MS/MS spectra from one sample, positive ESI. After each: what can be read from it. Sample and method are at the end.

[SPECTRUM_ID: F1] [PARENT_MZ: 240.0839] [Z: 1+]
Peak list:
moz=73.0288 intensity=3
moz=85.0287 intensity=3
moz=86.0600 intensity=3
moz=87.0441 intensity=69 annotation=C4H7O2+
moz=89.0596 intensity=10 annotation=C4H9O2+
moz=90.9768 intensity=16
moz=125.0609 intensity=2
moz=133.0859 intensity=4
moz=158.0812 intensity=37 annotation=C7H12NO3+
moz=172.0967 intensity=100 annotation=C8H14NO3+
moz=180.0631 intensity=3
moz=240.0839 intensity=12 annotation=C9H15NNaO5+ precursor
Annotation: Best ion formula, uncertain: C9H15NNaO5+. Another ion of the same compound would help confirm this. Retention 489 s.

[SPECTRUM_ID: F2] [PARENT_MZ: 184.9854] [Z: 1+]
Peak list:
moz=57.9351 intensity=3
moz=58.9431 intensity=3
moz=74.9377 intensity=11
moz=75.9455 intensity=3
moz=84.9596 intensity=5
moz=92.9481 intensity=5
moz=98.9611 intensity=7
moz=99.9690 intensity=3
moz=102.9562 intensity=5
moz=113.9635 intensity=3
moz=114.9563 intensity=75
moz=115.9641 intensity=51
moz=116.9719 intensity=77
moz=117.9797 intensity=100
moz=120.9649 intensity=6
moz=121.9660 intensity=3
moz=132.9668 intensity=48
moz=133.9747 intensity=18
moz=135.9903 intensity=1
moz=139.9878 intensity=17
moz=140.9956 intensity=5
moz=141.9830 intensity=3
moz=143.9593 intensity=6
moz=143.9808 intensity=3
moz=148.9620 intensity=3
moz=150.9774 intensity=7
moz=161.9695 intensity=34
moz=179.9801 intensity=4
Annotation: Reads as inorganic or metal-containing ion. Retention 490 s.

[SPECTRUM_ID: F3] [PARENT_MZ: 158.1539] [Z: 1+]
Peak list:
moz=57.0703 intensity=7 annotation=C4H9+
moz=73.0287 intensity=10
moz=76.9330 intensity=2
moz=86.0601 intensity=3 annotation=C4H8NO+
moz=86.0960 intensity=1
moz=87.0441 intensity=4
moz=90.9766 intensity=18
moz=102.0913 intensity=36 annotation=C5H12NO+
moz=112.0752 intensity=1
moz=112.1119 intensity=1
moz=115.9642 intensity=2
moz=116.1068 intensity=1
moz=117.9595 intensity=7
moz=133.9750 intensity=1
moz=135.9701 intensity=3
moz=158.1540 intensity=100 annotation=C9H20NO+ precursor
Annotation: Best ion formula, uncertain: C9H20NO+. Retention 490 s.

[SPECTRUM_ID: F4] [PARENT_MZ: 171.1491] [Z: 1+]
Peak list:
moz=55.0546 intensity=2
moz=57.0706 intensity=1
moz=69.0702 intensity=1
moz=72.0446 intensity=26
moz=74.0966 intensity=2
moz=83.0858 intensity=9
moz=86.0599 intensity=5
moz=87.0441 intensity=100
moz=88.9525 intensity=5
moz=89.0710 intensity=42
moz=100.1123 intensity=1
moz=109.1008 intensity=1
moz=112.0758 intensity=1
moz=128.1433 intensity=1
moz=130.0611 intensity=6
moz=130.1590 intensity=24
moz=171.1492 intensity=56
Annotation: C9H19N2O+; most likely C9H18N2O as [M+H]+. No structure assigned. Some main peaks are unassigned, so the spectrum may be mixed. Retention 491 s.

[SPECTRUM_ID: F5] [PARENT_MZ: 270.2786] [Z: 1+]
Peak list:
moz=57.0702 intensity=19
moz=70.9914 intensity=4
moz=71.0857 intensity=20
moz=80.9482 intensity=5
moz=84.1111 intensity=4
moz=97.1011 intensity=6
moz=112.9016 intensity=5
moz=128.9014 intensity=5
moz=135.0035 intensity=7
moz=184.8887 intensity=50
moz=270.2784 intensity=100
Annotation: Best ion formula, uncertain: C17H36NO+. Retention 491 s.

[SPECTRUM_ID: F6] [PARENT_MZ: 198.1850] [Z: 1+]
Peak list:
moz=55.0547 intensity=14 annotation=C4H7+
moz=57.0704 intensity=14 annotation=C4H9+
moz=69.0702 intensity=20 annotation=C5H9+
moz=74.0966 intensity=31 annotation=C4H12N+
moz=74.9379 intensity=7
moz=81.0700 intensity=17 annotation=C6H9+
moz=83.0856 intensity=52 annotation=C6H11+
moz=85.0647 intensity=6 annotation=C5H9O+
moz=86.0601 intensity=14 annotation=C4H8NO+
moz=93.0698 intensity=11 annotation=C7H9+
moz=95.0857 intensity=14 annotation=C7H11+
moz=97.0649 intensity=6 annotation=C6H9O+
moz=97.1012 intensity=24 annotation=C7H13+
moz=100.0758 intensity=22 annotation=C5H10NO+
moz=107.0855 intensity=13 annotation=C8H11+
moz=111.0805 intensity=16 annotation=C7H11O+
moz=114.0916 intensity=14 annotation=C6H12NO+
moz=115.9641 intensity=100
moz=121.1012 intensity=12 annotation=C9H13+
moz=123.1167 intensity=6 annotation=C9H15+
moz=125.0957 intensity=6 annotation=C8H13O+
moz=128.1070 intensity=20 annotation=C7H14NO+
moz=133.9747 intensity=41
moz=156.1387 intensity=5 annotation=C9H18NO+
moz=158.1541 intensity=67 annotation=C9H20NO+
moz=163.1481 intensity=48 annotation=C12H19+
moz=181.1583 intensity=29 annotation=C12H21O+
moz=198.1851 intensity=57 annotation=C12H24NO+ precursor
Annotation: The ion is C12H24NO+. Retention 492 s.

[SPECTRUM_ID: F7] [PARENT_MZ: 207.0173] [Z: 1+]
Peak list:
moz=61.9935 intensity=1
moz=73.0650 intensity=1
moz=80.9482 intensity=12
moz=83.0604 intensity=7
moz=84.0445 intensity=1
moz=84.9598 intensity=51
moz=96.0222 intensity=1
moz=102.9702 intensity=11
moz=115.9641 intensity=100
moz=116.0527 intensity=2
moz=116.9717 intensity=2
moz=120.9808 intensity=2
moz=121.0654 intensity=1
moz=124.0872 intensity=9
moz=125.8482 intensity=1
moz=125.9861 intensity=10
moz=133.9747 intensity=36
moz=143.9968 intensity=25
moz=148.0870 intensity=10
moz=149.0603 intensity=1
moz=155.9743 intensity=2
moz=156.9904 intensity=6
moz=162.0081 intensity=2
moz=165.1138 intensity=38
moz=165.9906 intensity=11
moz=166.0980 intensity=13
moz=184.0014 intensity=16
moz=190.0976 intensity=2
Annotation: By mass alone: 83.0604 C4H7N2+. Retention 492 s.

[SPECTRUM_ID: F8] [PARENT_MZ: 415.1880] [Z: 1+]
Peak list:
moz=57.0703 intensity=47 annotation=C4H9+
moz=59.9907 intensity=21 annotation=CH2NS+
moz=90.9769 intensity=2
moz=107.9667 intensity=2
moz=116.0529 intensity=100 annotation=C5H10NS+
moz=119.0858 intensity=5 annotation=C9H11+
moz=140.0339 intensity=2
moz=148.1283 intensity=1
moz=172.1155 intensity=82 annotation=C9H18NS+
moz=173.1193 intensity=2
moz=184.0731 intensity=5
moz=184.8896 intensity=1
moz=222.9026 intensity=1
moz=243.0726 intensity=2
moz=415.1880 intensity=55 annotation=C18H36N2NaOS3+ precursor
Annotation: C18H36N2NaOS3+; most likely C18H36N2OS3 as [M+Na]+. No structure assigned. Another ion of the same compound would help confirm this. Retention 498 s.

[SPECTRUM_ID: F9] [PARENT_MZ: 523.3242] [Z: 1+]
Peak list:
moz=57.0703 intensity=6 annotation=C4H9+
moz=67.0542 intensity=4 annotation=C5H7+
moz=69.0339 intensity=3 annotation=C4H5O+
moz=71.0859 intensity=5 annotation=C5H11+
moz=83.0856 intensity=6 annotation=C6H11+
moz=85.0285 intensity=57 annotation=C4H5O2+
moz=89.0597 intensity=5
moz=95.0855 intensity=7 annotation=C7H11+
moz=97.0283 intensity=7 annotation=C5H5O2+
moz=127.0391 intensity=29 annotation=C6H7O3+
moz=136.1384 intensity=4
moz=145.0494 intensity=56 annotation=C6H9O4+
moz=154.8440 intensity=4
moz=163.0600 intensity=9 annotation=C6H11O5+
moz=181.0470 intensity=4 annotation=C7H10NaO4+
moz=249.8328 intensity=4
moz=274.0591 intensity=5
moz=365.2648 intensity=14 annotation=C20H38NaO4+
moz=403.2786 intensity=6
moz=463.3017 intensity=67 annotation=C25H44NaO6+
moz=523.3236 intensity=100 annotation=C27H48NaO8+ precursor
Annotation: [M+Na]+ of C27H48O8; a weak lead is 1,3-diacetyloxypropan-2-yl 12-acetyloxyoctadecanoate, CCCCCCC(CCCCCCCCCCC(=O)OC(COC(C)=O)COC(C)=O)OC(C)=O or something close to it. Retention 501 s.
Structure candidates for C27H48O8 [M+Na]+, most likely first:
  2,3-diacetyloxypropyl 12-acetyloxyoctadecanoate, CCCCCCC(CCCCCCCCCCC(=O)OCC(COC(C)=O)OC(C)=O)OC(C)=O 8%
  1,3-diacetyloxypropan-2-yl 12-acetyloxyoctadecanoate, CCCCCCC(CCCCCCCCCCC(=O)OC(COC(C)=O)COC(C)=O)OC(C)=O 5%
  something else 87%

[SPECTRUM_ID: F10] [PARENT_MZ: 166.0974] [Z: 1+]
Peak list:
moz=59.0608 intensity=3
moz=80.9479 intensity=5
moz=83.0603 intensity=5 annotation=C4H7N2+
moz=84.0443 intensity=2
moz=84.9598 intensity=54
moz=86.0602 intensity=3
moz=87.0444 intensity=6
moz=102.9568 intensity=1
moz=102.9702 intensity=10
moz=107.0604 intensity=16 annotation=C6H7N2+
moz=107.0854 intensity=1
moz=115.9641 intensity=1
moz=120.0807 intensity=3
moz=120.9806 intensity=5
moz=124.0870 intensity=100 annotation=C6H10N3+
moz=125.0712 intensity=11 annotation=C6H9N2O+
moz=125.0815 intensity=6
moz=125.0902 intensity=2
moz=125.9720 intensity=3
moz=125.9863 intensity=3
moz=142.9671 intensity=2
moz=143.9967 intensity=3
moz=148.0870 intensity=17 annotation=C8H10N3+
moz=149.0709 intensity=2
moz=166.0975 intensity=37 annotation=C8H12N3O+ precursor
Annotation: C8H12N3O+; most likely C8H11N3O as [M+H]+. No structure assigned. Retention 503 s.
Structure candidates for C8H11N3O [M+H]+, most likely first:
  N-(2,4-diaminophenyl)acetamide, CC(=O)Nc1ccc(N)cc1N 8%
  CC(=O)Nc1cnc(C)nc1C (in silico) 5%
  N-(2,5-dimethylpyrimidin-4-yl)acetamide, CC(=O)Nc1nc(C)ncc1C (in silico) 3%
  something else 84%

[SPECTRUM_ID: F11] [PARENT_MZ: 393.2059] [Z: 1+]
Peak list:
moz=57.0703 intensity=53 annotation=C4H9+
moz=59.9909 intensity=17 annotation=CH2NS+
moz=71.0860 intensity=8 annotation=C5H11+
moz=73.0287 intensity=35
moz=80.9480 intensity=6
moz=85.1015 intensity=7 annotation=C6H13+
moz=89.0599 intensity=17
moz=90.9769 intensity=8
moz=107.9669 intensity=7
moz=116.0530 intensity=75 annotation=C5H10NS+
moz=133.0857 intensity=4
moz=149.0234 intensity=21
moz=150.0270 intensity=6
moz=172.1153 intensity=100 annotation=C9H18NS+
moz=184.0733 intensity=8
moz=184.8883 intensity=36
moz=204.0878 intensity=21 annotation=C9H18NS2+
moz=216.0931 intensity=5
Annotation: C18H37N2OS3+; most likely C18H36N2OS3 as [M+H]+. No structure assigned. A better scan would help confirm this. Retention 504 s.
Structure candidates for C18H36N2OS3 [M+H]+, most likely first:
  CCCCN(CCCC)C(=O)SSC(=S)N(CCCC)CCCC (in silico) 13%
  something else 87%

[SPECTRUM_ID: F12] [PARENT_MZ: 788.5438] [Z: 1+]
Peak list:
moz=55.0546 intensity=2
moz=57.0704 intensity=2
moz=60.0812 intensity=2
moz=67.0546 intensity=7 annotation=C5H7+
moz=69.0702 intensity=6 annotation=C5H9+
moz=71.0856 intensity=1
moz=81.0699 intensity=11 annotation=C6H9+
moz=83.0856 intensity=6 annotation=C6H11+
moz=85.1015 intensity=2
moz=86.0964 intensity=9 annotation=C5H12N+
moz=93.0699 intensity=1
moz=95.0855 intensity=11 annotation=C7H11+
moz=97.1010 intensity=3
moz=109.1010 intensity=2
moz=111.1164 intensity=2
moz=117.9974 intensity=1
moz=121.1011 intensity=2
moz=123.1162 intensity=2
moz=124.9997 intensity=6 annotation=C2H6O4P+
moz=184.0734 intensity=100 annotation=C5H15NO4P+
moz=185.0778 intensity=13
moz=186.0775 intensity=3
moz=308.7250 intensity=2
moz=321.0478 intensity=1
moz=447.3457 intensity=1
moz=584.6132 intensity=2
moz=603.5345 intensity=19 annotation=C39H71O4+
moz=755.8627 intensity=2
Annotation: Probably PS 36:2, C42H78NO10P, as [M+H]+. Retention 504 s.

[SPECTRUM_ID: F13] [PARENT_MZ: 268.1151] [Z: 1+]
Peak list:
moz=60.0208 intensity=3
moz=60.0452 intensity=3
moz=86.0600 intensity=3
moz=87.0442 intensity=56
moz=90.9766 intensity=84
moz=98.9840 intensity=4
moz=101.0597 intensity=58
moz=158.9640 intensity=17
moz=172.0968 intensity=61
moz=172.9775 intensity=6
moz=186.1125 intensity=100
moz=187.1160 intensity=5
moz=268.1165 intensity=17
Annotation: By mass alone: 172.0968 C8H14NO3+, 101.0597 C5H9O2+, 87.0442 C4H7O2+. Retention 509 s.

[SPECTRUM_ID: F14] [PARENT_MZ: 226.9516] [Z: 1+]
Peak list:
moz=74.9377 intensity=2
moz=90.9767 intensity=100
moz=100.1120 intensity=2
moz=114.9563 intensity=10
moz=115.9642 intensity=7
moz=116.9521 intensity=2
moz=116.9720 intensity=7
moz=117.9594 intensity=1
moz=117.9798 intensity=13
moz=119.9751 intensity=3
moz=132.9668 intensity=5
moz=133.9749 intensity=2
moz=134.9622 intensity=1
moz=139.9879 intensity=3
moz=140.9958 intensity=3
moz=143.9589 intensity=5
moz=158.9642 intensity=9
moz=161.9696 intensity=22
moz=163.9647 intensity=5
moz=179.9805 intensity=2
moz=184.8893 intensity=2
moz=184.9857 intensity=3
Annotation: Reads as inorganic or metal-containing ion. Retention 510 s.

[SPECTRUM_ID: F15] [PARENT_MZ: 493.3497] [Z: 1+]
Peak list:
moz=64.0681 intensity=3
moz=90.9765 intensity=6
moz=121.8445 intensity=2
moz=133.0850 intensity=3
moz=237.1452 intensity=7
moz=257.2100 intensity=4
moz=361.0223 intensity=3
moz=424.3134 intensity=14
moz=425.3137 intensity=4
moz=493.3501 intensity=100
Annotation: The ion is C27H50NaO6+. A better scan would help confirm this. Retention 511 s.

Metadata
Source given for the study: food metagenome
MS platform: maXis
Study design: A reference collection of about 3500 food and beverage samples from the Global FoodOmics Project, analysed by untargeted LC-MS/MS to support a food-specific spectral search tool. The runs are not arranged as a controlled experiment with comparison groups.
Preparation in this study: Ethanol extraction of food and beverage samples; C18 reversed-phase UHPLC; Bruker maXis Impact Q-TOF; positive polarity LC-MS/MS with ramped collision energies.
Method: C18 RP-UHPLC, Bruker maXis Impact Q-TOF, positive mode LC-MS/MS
Material: food and beverage
Extract: ethanol
Title: Global Foodomics dataset 3500
Tags: food
Repository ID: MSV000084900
